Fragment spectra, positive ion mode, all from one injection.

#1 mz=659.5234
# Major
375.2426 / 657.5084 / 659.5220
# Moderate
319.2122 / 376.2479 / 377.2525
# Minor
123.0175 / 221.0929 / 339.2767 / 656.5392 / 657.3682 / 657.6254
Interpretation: Ion formula probably C39H72NaO6+. A better scan would help confirm this. Elutes at 8.0 min.

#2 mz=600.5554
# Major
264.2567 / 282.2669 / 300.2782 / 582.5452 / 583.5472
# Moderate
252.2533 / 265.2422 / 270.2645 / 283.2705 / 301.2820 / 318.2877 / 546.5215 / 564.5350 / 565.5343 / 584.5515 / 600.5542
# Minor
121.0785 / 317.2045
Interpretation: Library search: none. No formula scored well. Losses from the precursor: H2O to 582.5452, 2 H2O to 564.5350. Elutes at 8.0 min.

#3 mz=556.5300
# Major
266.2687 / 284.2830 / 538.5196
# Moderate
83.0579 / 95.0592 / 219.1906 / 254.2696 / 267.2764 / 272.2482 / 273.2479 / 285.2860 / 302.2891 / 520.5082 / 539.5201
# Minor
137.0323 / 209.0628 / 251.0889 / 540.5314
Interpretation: Ion formula probably C34H70NO4+. The call may need more than this one scan. Some main peaks are unassigned, so the spectrum may be mixed. Elutes at 8.1 min.

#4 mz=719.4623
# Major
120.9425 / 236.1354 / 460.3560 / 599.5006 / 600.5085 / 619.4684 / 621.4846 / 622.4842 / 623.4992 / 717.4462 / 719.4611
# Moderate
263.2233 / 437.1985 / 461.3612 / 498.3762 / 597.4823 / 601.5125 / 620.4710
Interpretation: A weak lead: PA 36:4, C39H69O8P, [M+Na]+. Estimated probability 0.52. Elutes at 8.4 min.
Annotated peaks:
- 460.3560 C29H48O4+•
- 597.4823 C37H66NaO4+
- 599.5006 C37H68NaO4+
- 621.4846 C39H66NaO4+ loss of H3PO4
- 623.4992 C39H68NaO4+ loss of HO4P
- 719.4611 precursor

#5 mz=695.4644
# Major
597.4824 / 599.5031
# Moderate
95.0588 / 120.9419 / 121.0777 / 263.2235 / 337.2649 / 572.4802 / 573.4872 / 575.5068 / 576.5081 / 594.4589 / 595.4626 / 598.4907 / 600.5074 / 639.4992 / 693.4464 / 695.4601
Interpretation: Likely the lipid PA 34:2 (C37H69O8P, [M+Na]+). A better scan would help confirm this. Estimated probability 0.83. Elutes at 8.4 min.
Annotated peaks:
- 573.4872 C35H66NaO4+
- 597.4824 C37H66NaO4+ loss of H3PO4
- 598.4907 C37H67NaO4+•
- 599.5031 C37H68NaO4+ loss of HO4P
- 695.4601 precursor

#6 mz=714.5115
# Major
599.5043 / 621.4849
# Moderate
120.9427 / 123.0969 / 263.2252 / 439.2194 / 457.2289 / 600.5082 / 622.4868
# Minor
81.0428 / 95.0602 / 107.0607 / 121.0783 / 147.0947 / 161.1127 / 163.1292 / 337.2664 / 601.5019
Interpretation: Ion formula probably C39H73NO8P+. Class: Glycerophospholipids. This ion alone may not settle the call. Estimated probability 0.78. Elutes at 8.6 min.
Annotated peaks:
- 263.2252 C17H29NO+•
- 621.4849 C34H70O7P+ loss of C5H3NO

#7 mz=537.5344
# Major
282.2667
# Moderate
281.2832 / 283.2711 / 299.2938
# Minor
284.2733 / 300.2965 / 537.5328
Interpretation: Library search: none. Ranked ion formulas (unconfirmed): C34H69N2O2+ (score 0.14, explains 67%). Elutes at 8.7 min.

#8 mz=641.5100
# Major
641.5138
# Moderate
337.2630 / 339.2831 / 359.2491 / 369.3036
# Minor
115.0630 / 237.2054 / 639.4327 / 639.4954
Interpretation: Ion formula probably C39H70NaO5+. A better scan would help confirm this. Elutes at 8.8 min.

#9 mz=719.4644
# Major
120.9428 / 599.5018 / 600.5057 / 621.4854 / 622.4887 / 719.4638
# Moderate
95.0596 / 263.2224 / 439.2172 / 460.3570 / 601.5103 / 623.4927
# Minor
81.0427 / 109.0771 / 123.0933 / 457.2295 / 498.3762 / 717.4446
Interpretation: A weak lead: PA 36:4, C39H69O8P, [M+Na]+. Estimated probability 0.51. Elutes at 9.0 min.
Annotated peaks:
- 263.2224 C14H31O4+
- 460.3570 C29H48O4+•
- 599.5018 C37H68NaO4+
- 621.4854 C39H66NaO4+ loss of H3PO4
- 719.4638 precursor

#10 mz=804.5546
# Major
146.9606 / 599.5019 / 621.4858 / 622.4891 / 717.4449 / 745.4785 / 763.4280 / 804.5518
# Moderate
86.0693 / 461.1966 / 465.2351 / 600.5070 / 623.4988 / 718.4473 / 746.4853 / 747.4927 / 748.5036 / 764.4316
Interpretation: A weak lead: PC 36:4, C44H80NO8P, [M+Na]+. Estimated probability 0.65. Elutes at 9.2 min.
Annotated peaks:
- 717.4449 C39H67NaO8P+ loss of C5H13N
- 745.4785 C41H71NaO8P+ loss of C3H9N
- 746.4853 C41H72NaO8P+•
- 747.4927 C41H73NaO8P+ loss of C3H7N
- 804.5518 precursor

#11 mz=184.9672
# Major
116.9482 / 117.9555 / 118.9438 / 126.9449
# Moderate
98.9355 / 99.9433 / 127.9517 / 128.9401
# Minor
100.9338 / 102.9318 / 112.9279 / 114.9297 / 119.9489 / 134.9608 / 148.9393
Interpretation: Likely inorganic or metal-containing ion. Estimated probability 0.80. Elutes at 9.4 min.

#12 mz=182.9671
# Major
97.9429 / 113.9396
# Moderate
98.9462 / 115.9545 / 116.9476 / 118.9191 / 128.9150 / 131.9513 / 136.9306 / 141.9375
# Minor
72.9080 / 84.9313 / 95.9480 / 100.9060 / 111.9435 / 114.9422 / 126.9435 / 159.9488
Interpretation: Likely inorganic or metal-containing ion. Estimated probability 0.80. Elutes at 9.7 min.

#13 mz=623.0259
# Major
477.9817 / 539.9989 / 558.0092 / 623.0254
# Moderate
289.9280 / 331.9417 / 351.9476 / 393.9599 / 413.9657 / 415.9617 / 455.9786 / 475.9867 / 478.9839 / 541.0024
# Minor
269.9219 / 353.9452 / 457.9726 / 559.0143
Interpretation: Likely inorganic or metal-containing ion. Estimated probability 0.80. Elutes at 10.0 min.

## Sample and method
Organism or sample type: Cantharellus subalbidus
MS platform: impact HD
Material: mushroom fruiting body tissue
Extract: methanol
Setting: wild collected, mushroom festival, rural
Project: Mount Pisgah Mushrooms 2019 Samples
Repository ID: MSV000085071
